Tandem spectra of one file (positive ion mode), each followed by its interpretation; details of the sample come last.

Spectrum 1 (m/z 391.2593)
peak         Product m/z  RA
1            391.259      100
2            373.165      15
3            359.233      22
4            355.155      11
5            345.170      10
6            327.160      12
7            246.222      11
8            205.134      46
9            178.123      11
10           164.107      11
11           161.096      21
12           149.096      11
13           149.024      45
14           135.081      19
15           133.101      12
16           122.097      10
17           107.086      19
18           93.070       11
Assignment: Fragments with one fitting formula: 149.096 C10H13O+, 135.081 C9H11O+, 122.097 C8H12N+, 107.086 C8H11+, 93.070 C7H9+. Elutes at 352 s.

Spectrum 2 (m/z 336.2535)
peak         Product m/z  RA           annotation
1            336.253      100          C20H34NO3+ (precursor)
2            319.154      16
3            319.118      8
4            318.241      12
5            318.171      12
6            318.135      12
7            301.143      12
8            300.196      8
9            290.143      7
10           273.148      7
11           178.123      8            C11H16NO+ (loss of C9H18O2)
12           133.101      8
13           121.101      6            C9H13+
14           119.086      5            C9H11+
15           114.092      6            C6H12NO+
16           107.086      6            C8H11+
17           105.070      6            C8H9+
18           93.070       8            C7H9+
Assignment: Composition C20H34NO3+; not identified further. Elutes at 320 s.
Ranked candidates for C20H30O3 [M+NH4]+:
- Steviol, C=C1CC23CCC4C(C)(C(=O)O)CCCC4(C)C2CCC1(O)C3: 0.07
- 14-deoxycrassin, C=C1C(=O)OC2CC1CCC(C)=CCCC(C)=CCCC2(C)O: 0.04
- none of these: 0.89

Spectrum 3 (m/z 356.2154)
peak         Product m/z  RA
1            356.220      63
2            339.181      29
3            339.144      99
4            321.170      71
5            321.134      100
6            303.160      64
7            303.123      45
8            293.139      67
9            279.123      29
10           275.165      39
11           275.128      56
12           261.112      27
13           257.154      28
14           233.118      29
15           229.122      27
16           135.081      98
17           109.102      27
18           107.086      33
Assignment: Fragments with one fitting formula: 135.081 C9H11O+, 109.102 C8H13+, 107.086 C8H11+. Elutes at 353 s.

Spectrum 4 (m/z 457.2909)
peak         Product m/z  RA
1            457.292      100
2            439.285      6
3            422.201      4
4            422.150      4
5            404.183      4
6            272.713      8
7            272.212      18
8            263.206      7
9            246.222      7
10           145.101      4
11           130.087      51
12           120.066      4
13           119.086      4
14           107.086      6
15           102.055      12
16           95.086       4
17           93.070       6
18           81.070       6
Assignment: Fragments with one fitting formula: 130.087 C6H12NO2+, 120.066 C4H10NO3+, 119.086 C9H11+, 107.086 C8H11+, 102.055 C4H8NO2+, 95.086 C7H11+, 93.070 C7H9+, 81.070 C6H9+. Elutes at 345 s.

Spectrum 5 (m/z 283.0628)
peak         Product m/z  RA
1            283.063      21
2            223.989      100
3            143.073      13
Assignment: Tentative composition C13H18BrN2+. The selected precursor is its M+2 isotope peak. Elutes at 324 s.

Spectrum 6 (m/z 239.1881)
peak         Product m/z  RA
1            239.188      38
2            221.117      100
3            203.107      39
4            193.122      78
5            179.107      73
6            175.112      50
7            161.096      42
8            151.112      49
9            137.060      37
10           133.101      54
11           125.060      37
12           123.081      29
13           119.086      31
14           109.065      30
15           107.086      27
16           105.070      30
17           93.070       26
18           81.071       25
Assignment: No confident match or formula. Elutes at 327 s.

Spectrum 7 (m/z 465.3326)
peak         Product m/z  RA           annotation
1            465.334      100          C26H45N2O5+ (precursor)
2            433.306      80           C25H41N2O4+ (loss of CH4O)
3            415.296      39           C25H39N2O3+ (loss of CH6O2)
4            203.143      7            C14H19O+
5            196.133      9            C11H18NO2+
6            170.118      12           C9H16NO2+
7            161.133      8            C12H17+
8            161.096      5            C11H13O+
9            156.102      10           C8H14NO2+
10           150.128      11           C10H16N+
11           133.101      6
12           119.086      6            C9H11+
13           110.097      7            C7H12N+
14           107.086      7            C8H11+
15           105.070      6            C8H9+
16           95.086       5            C7H11+
17           93.070       6            C7H9+
18           81.071       5            C6H9+
Assignment: Ion C26H45N2O5+, likely [M+H]+ of C26H44N2O5; structure open. Elutes at 337 s.

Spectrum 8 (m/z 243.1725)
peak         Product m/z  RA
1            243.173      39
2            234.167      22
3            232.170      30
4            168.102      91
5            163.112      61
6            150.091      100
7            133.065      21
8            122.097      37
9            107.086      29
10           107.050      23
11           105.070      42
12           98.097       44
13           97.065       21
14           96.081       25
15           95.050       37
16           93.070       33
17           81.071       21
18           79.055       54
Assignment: Fragments with one fitting formula: 107.086 C8H11+, 107.050 C7H7O+, 105.070 C8H9+, 98.097 C6H12N+, 97.065 C6H9O+, 96.081 C6H10N+, 95.050 C6H7O+, 93.070 C7H9+, 81.071 C6H9+, 79.055 C6H7+. Elutes at 320 s.

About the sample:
Source given for the study: environmental samples
Mass spectrometer: Q Exactive
Preparation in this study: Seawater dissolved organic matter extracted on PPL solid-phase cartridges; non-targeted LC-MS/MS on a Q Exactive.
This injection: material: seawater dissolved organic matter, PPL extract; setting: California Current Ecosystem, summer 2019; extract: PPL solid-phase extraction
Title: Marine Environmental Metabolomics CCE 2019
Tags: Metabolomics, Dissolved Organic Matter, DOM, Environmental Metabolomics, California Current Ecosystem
